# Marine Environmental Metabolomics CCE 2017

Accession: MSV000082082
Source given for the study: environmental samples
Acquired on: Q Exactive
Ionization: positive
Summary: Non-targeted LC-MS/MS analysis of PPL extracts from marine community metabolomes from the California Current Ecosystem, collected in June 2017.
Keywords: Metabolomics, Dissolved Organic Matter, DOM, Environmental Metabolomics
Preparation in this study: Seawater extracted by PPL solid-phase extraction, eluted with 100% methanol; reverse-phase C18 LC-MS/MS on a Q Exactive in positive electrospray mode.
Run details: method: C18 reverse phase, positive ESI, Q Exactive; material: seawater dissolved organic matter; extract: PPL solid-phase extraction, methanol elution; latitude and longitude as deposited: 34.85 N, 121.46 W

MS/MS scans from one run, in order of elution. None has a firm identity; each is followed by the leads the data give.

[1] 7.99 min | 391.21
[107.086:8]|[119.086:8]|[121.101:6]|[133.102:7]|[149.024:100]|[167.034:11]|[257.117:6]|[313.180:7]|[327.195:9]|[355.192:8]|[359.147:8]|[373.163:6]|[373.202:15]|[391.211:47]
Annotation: By mass alone: 121.101 C9H13+, 119.086 C9H11+, 107.086 C8H11+.

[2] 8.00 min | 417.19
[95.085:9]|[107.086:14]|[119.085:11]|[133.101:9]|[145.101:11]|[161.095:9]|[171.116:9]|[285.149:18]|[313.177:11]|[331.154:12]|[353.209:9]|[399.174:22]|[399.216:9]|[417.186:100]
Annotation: By mass alone: 119.085 C9H11+, 107.086 C8H11+, 95.085 C7H11+.

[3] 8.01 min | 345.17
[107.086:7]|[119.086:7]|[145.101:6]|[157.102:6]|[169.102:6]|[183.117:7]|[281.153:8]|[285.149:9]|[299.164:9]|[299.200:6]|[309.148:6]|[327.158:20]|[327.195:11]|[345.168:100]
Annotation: By mass alone: 169.102 C13H13+, 119.086 C9H11+, 107.086 C8H11+.

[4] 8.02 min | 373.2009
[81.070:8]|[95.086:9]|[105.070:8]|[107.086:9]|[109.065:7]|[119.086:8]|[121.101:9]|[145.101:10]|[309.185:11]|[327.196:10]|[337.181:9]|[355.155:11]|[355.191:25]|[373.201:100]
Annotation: By mass alone: 121.101 C9H13+, 119.086 C9H11+, 109.065 C7H9O+, 107.086 C8H11+, 105.070 C8H9+, 95.086 C7H11+, 81.070 C6H9+.

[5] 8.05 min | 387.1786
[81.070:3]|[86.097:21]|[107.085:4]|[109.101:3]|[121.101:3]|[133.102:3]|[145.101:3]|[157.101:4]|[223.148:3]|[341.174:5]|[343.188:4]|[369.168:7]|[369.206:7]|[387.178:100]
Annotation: By mass alone: 121.101 C9H13+, 109.101 C8H13+, 107.085 C8H11+, 86.097 C5H12N+, 81.070 C6H9+. Often a marker: 86.097 (leucine or isoleucine immonium); isomers are possible.

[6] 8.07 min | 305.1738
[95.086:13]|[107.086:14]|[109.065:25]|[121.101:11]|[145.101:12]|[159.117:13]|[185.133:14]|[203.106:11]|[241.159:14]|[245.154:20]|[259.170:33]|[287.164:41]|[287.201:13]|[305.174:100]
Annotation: By mass alone: 159.117 C12H15+, 121.101 C9H13+, 109.065 C7H9O+, 107.086 C8H11+, 95.086 C7H11+.

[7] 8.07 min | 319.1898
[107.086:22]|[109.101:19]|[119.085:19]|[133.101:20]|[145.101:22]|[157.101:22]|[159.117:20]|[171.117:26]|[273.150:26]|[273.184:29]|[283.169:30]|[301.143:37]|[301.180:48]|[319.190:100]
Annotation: By mass alone: 171.117 C13H15+, 159.117 C12H15+, 119.085 C9H11+, 109.101 C8H13+, 107.086 C8H11+.

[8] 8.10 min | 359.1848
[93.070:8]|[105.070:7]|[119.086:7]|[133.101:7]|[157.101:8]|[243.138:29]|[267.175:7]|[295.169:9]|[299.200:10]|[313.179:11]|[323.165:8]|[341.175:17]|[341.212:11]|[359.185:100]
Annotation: By mass alone: 119.086 C9H11+, 105.070 C8H9+, 93.070 C7H9+.
